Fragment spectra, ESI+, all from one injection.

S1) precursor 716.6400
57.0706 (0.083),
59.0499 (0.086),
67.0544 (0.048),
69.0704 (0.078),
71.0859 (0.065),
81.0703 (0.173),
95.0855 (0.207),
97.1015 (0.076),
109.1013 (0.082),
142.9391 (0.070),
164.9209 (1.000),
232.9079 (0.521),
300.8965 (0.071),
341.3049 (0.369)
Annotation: Tentative composition C42H86NO7+. Some main peaks are unassigned, so the spectrum may be mixed. Retention time: 449 s.

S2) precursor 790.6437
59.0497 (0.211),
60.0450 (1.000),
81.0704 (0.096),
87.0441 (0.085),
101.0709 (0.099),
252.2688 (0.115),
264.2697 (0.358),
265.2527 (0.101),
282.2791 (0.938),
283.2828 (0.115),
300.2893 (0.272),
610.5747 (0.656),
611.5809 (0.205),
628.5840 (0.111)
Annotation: Likely the lipid HexCer 38:0;O4 (C44H87NO10, [M+H]+). This scan alone may not settle the call. Retention time: 416 s.
Peak assignments: 59.0497 C3H7O+; 60.0450 C2H6NO+; 81.0704 C6H9+; 87.0441 C4H7O2+; 252.2688 C17H34N+; 264.2697 C18H34N+; 265.2527 C18H33O+; 282.2791 C18H36NO+; 300.2893 C18H38NO2+; 610.5747 C38H76NO4+

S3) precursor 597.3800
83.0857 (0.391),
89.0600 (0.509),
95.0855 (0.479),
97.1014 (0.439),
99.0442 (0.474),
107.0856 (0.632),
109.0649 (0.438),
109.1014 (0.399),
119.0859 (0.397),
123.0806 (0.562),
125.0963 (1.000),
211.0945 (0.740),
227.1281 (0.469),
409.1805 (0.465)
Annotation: Small ions: 119.0859 C9H11+, 109.1014 C8H13+, 107.0856 C8H11+, 97.1014 C7H13+, 95.0855 C7H11+, 89.0600 C4H9O2+, 83.0857 C6H11+. Possible markers: 89.0600 (polyethylene glycol unit). Retention time: 207 s.

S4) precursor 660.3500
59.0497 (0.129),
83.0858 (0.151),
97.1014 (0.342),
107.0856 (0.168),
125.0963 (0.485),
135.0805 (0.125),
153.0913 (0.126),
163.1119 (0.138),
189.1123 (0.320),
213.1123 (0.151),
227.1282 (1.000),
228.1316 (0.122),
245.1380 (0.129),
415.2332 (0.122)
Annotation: Small ions: 107.0856 C8H11+, 97.1014 C7H13+, 83.0858 C6H11+, 59.0497 C3H7O+. Retention time: 219 s.

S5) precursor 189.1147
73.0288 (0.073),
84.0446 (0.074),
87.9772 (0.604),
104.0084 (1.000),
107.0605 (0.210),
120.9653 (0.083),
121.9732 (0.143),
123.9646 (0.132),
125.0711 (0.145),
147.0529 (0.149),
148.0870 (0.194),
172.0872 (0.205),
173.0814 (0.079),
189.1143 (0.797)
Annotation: Tentative composition C10H13N4+. Some main peaks are unassigned, so the spectrum may be mixed. Retention time: 397 s.

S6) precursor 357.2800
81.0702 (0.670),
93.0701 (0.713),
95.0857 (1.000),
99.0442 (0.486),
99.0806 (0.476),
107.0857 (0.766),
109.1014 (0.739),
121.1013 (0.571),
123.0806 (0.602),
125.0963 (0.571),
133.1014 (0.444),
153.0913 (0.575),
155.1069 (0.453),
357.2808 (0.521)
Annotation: Tentative composition C24H37O2+. Retention time: 199 s.
Peak assignments: 81.0702 C6H9+; 93.0701 C7H9+; 95.0857 C7H11+; 99.0442 C5H7O2+; 99.0806 C6H11O+; 107.0857 C8H11+; 109.1014 C8H13+; 121.1013 C9H13+; 123.0806 C8H11O+; 125.0963 C8H13O+; 133.1014 C10H13+; 153.0913 C9H13O2+; 155.1069 C9H15O2+; 357.2808 C24H37O2+ (precursor)

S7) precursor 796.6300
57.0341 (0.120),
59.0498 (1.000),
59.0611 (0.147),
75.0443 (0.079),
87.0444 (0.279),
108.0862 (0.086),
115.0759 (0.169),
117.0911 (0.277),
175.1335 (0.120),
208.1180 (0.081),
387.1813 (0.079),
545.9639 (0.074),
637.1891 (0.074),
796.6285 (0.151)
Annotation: Small ions: 115.0759 C6H11O2+, 87.0444 C4H7O2+, 75.0443 C3H7O2+, 59.0611 C2H7N2+, 59.0498 C3H7O+, 57.0341 C3H5O+. Retention time: 427 s.

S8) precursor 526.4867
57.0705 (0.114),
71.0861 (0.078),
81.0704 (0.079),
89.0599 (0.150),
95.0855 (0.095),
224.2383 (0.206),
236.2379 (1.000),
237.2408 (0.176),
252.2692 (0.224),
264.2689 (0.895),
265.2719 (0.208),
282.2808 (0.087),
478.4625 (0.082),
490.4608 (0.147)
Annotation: Tentative composition C32H64NO4+. This scan alone may not settle the call. Retention time: 371 s.
Peak assignments: 57.0705 C4H9+; 71.0861 C5H11+; 81.0704 C6H9+; 95.0855 C7H11+; 224.2383 C15H30N+; 236.2379 C16H30N+; 252.2692 C17H34N+; 264.2689 C18H34N+; 282.2808 C18H36NO+; 478.4625 C31H60NO2+ (CH4O2 lost); 490.4608 C32H60NO2+ (2 H2O lost)

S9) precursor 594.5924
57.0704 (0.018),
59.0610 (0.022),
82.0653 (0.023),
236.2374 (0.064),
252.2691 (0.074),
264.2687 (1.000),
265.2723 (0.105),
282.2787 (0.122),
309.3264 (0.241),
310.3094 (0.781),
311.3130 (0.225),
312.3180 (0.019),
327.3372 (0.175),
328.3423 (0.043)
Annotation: Candidate ion formulas, none certain: C37H76N3O2+ (73% of fragment height). Retention time: 428 s.

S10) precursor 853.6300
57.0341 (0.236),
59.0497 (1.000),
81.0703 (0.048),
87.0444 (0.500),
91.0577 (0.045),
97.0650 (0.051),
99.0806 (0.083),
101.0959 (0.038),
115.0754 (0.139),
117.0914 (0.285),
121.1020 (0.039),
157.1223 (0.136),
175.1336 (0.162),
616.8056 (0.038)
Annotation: Small ions: 117.0914 C6H13O2+, 87.0444 C4H7O2+, 59.0497 C3H7O+, 57.0341 C3H5O+. Retention time: 381 s.

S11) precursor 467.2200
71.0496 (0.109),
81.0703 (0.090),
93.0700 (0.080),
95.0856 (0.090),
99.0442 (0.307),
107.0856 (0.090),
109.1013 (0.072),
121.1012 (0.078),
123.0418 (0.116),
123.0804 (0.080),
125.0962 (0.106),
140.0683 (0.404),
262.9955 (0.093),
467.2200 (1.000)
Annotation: Small ions: 121.1012 C9H13+, 109.1013 C8H13+, 107.0856 C8H11+, 95.0856 C7H11+, 93.0700 C7H9+, 81.0703 C6H9+, 71.0496 C4H7O+. Retention time: 188 s.

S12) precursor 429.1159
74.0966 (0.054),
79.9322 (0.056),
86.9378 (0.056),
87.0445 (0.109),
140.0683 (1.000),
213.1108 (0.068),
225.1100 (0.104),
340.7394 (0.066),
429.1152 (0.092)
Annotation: Ion formula C17H26KO10+; adduct and structure open. Another ion of the same compound would help confirm this. Some main peaks are unassigned, so the spectrum may be mixed. Retention time: 52 s.

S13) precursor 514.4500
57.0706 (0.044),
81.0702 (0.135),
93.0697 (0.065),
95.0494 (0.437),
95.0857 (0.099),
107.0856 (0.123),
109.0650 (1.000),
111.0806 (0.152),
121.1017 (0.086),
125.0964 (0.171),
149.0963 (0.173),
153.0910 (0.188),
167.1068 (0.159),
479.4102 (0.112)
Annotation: Small ions: 121.1017 C9H13+, 107.0856 C8H11+, 95.0857 C7H11+, 93.0697 C7H9+, 81.0702 C6H9+. Candidate ion formulas, none certain: C30H60NO5+ (97% of fragment height). Retention time: 364 s.

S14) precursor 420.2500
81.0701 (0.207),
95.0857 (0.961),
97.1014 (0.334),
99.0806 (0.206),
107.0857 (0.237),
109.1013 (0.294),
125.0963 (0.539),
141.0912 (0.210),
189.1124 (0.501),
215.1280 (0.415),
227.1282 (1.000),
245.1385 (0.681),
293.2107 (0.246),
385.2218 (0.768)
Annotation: Small ions: 109.1013 C8H13+, 107.0857 C8H11+, 97.1014 C7H13+, 95.0857 C7H11+, 81.0701 C6H9+. Retention time: 184 s.

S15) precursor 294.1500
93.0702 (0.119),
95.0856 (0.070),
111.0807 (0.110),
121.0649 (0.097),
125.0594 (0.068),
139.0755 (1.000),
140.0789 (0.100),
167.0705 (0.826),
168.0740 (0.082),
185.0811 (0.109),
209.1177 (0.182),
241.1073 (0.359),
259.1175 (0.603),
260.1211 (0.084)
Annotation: Small ions: 95.0856 C7H11+, 93.0702 C7H9+. Retention time: 101 s.

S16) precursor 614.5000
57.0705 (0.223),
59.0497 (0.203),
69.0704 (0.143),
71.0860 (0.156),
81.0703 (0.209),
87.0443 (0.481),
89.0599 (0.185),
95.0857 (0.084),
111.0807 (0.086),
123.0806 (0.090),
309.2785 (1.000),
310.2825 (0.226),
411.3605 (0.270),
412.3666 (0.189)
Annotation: Small ions: 95.0857 C7H11+, 89.0599 C4H9O2+, 87.0443 C4H7O2+, 81.0703 C6H9+, 71.0860 C5H11+, 69.0704 C5H9+, 59.0497 C3H7O+, 57.0705 C4H9+. Possible markers: 89.0599 (polyethylene glycol unit). Retention time: 376 s.

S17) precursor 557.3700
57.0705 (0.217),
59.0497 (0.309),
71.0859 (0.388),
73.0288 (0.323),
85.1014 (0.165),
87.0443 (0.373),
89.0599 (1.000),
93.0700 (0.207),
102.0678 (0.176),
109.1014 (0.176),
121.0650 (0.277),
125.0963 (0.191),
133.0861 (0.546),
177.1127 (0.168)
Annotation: Tentative composition C30H53O9+. Another ion of the same compound would help confirm this. Retention time: 251 s.
Peak assignments: 57.0705 C4H9+; 59.0497 C3H7O+; 71.0859 C5H11+; 73.0288 C3H5O2+; 85.1014 C6H13+; 87.0443 C4H7O2+; 89.0599 C4H9O2+; 93.0700 C7H9+; 109.1014 C8H13+; 121.0650 C8H9O+; 125.0963 C8H13O+; 133.0861 C6H13O3+; 177.1127 C8H17O4+

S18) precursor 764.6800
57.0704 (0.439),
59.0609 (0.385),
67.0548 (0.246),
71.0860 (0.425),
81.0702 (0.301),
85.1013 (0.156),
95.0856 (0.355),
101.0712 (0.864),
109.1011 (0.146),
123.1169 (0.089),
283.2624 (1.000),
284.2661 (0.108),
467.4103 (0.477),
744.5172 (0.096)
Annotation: Small ions: 123.1169 C9H15+, 109.1011 C8H13+, 101.0712 C4H9N2O+, 95.0856 C7H11+, 85.1013 C6H13+, 81.0702 C6H9+, 71.0860 C5H11+, 67.0548 C5H7+, 59.0609 C2H7N2+, 57.0704 C4H9+. Retention time: 455 s.

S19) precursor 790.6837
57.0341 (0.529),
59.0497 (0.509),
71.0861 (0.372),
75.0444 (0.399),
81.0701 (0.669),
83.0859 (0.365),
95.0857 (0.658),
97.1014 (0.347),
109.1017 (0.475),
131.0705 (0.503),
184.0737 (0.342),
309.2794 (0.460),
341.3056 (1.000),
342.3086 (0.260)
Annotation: Small ions: 109.1017 C8H13+, 97.1014 C7H13+, 95.0857 C7H11+, 83.0859 C6H11+, 81.0701 C6H9+, 75.0444 C3H7O2+, 71.0861 C5H11+, 59.0497 C3H7O+, 57.0341 C3H5O+. Retention time: 359 s.

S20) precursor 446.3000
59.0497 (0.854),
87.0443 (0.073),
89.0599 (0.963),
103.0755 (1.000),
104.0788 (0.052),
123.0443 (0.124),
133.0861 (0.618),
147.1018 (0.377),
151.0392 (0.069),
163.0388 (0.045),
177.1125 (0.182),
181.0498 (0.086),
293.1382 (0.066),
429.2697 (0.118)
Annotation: Likely nonaethylene glycol monomethyl ether, COCCOCCOCCOCCOCCOCCOCCOCCOCCO (C19H40O10, [M+NH4]+). Likely class: Organooxygen compounds. Retention time: 126 s.
Peak assignments: 59.0497 C3H7O+; 87.0443 C4H7O2+; 89.0599 C4H9O2+; 103.0755 C5H11O2+ (piece *CCOCCOC); 123.0443 C7H7O2+; 133.0861 C6H13O3+; 147.1018 C7H15O3+ (piece *CCOCCOCCOC); 151.0392 C8H7O3+; 163.0388 C9H7O3+; 177.1125 C8H17O4+; 181.0498 C9H9O4+; 429.2697 C19H41O10+ (NH3 lost)
Ranked candidates for C19H40O10 [M+NH4]+: nonaethylene glycol monomethyl ether, COCCOCCOCCOCCOCCOCCOCCOCCOCCO 74%; something else 26%

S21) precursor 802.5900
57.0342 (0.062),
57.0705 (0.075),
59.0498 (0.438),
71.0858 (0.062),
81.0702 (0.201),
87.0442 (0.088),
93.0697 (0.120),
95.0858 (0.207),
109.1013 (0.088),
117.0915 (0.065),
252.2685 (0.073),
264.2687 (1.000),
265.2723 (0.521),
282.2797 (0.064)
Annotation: Small ions: 117.0915 C6H13O2+, 109.1013 C8H13+, 95.0858 C7H11+, 93.0697 C7H9+, 87.0442 C4H7O2+, 81.0702 C6H9+, 71.0858 C5H11+, 59.0498 C3H7O+, 57.0705 C4H9+, 57.0342 C3H5O+. Retention time: 354 s.

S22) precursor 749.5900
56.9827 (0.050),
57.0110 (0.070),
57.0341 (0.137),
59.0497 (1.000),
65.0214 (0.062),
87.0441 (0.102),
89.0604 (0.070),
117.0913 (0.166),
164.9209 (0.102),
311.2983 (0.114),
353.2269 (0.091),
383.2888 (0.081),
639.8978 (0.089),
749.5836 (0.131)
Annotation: Small ions: 89.0604 C4H9O2+, 87.0441 C4H7O2+, 59.0497 C3H7O+, 57.0341 C3H5O+. Candidate ion formulas, none certain: C40H81N2O10+ (64% of fragment height). Retention time: 451 s.

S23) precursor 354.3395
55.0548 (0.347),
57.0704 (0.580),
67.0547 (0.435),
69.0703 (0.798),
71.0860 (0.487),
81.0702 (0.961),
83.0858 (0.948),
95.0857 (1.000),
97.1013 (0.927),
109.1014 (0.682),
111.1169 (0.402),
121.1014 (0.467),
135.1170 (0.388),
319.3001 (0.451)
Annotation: Small ions: 135.1170 C10H15+, 121.1014 C9H13+, 111.1169 C8H15+, 109.1014 C8H13+, 97.1013 C7H13+, 95.0857 C7H11+, 83.0858 C6H11+, 81.0702 C6H9+, 71.0860 C5H11+, 69.0703 C5H9+, 67.0547 C5H7+, 57.0704 C4H9+, 55.0548 C4H7+. Retention time: 309 s.

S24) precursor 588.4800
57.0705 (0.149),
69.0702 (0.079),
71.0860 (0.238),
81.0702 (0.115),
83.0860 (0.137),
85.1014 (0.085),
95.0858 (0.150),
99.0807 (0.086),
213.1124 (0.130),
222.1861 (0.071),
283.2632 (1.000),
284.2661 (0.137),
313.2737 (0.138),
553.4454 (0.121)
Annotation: Precursor loses H2O + NH3 to 553.4454. Small ions: 95.0858 C7H11+, 85.1014 C6H13+, 83.0860 C6H11+, 81.0702 C6H9+, 71.0860 C5H11+, 69.0702 C5H9+, 57.0705 C4H9+. Retention time: 365 s.

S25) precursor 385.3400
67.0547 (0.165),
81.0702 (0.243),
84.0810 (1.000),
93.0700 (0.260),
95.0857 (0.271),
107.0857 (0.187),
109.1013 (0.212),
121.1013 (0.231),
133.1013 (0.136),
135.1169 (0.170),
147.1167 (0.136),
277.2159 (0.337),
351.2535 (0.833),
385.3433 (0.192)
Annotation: C22H45N2O3+; most likely C22H44N2O3 as [M+H]+. No structure assigned. Likely class: Carboxylic acids and derivatives. Retention time: 239 s.
Peak assignments: 67.0547 C5H7+; 81.0702 C6H9+; 84.0810 C5H10N+; 93.0700 C7H9+; 95.0857 C7H11+; 107.0857 C8H11+; 109.1013 C8H13+; 121.1013 C9H13+; 133.1013 C10H13+; 135.1169 C10H15+; 147.1167 C11H15+; 385.3433 C22H45N2O3+ (precursor)
Ranked candidates for C22H44N2O3 [M+H]+: 2-amino-6-(hexadecanoylamino)hexanoic acid, CCCCCCCCCCCCCCCC(=O)NCCCCC(N)C(=O)O 14%; something else 86%

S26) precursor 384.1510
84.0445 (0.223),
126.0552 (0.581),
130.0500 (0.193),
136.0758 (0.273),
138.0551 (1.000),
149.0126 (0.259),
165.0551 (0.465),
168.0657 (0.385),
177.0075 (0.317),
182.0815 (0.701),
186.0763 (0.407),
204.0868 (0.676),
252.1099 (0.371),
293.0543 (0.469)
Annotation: Precursor loses C5H8O4 to 252.1099, C6H12O6 to 204.0868. Small ions: 130.0500 C5H8NO3+, 84.0445 C4H6NO+. Possible markers: 84.0445 (glutamate or glutamine fragment). Retention time: 22 s.

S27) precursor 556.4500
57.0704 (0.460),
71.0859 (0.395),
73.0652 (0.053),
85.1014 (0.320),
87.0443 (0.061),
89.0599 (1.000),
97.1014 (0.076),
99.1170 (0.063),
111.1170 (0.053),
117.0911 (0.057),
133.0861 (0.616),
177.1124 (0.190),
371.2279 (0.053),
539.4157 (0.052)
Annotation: Small ions: 111.1170 C8H15+, 99.1170 C7H15+, 97.1014 C7H13+, 89.0599 C4H9O2+, 87.0443 C4H7O2+, 85.1014 C6H13+, 73.0652 C4H9O+, 71.0859 C5H11+, 57.0704 C4H9+. Possible markers: 89.0599 (polyethylene glycol unit). Retention time: 262 s.

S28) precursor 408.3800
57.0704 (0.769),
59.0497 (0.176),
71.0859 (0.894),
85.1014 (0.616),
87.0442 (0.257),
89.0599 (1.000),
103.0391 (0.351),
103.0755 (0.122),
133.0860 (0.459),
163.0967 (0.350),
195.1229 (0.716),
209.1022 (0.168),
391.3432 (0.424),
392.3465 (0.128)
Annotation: Small ions: 103.0391 C4H7O3+, 89.0599 C4H9O2+, 87.0442 C4H7O2+, 85.1014 C6H13+, 71.0859 C5H11+, 59.0497 C3H7O+, 57.0704 C4H9+. Possible markers: 89.0599 (polyethylene glycol unit). Retention time: 288 s.

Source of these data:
Source: Homo sapiens
MS platform: Q Exactive
Study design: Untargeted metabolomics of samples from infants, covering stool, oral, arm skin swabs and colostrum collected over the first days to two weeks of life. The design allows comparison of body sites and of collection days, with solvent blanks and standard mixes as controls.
Extract: ethanol-water (9:1)
Material: feces
Method: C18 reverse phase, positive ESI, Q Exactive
Time: day 1
Tags: SEED, untargeted metabolomics, fecal
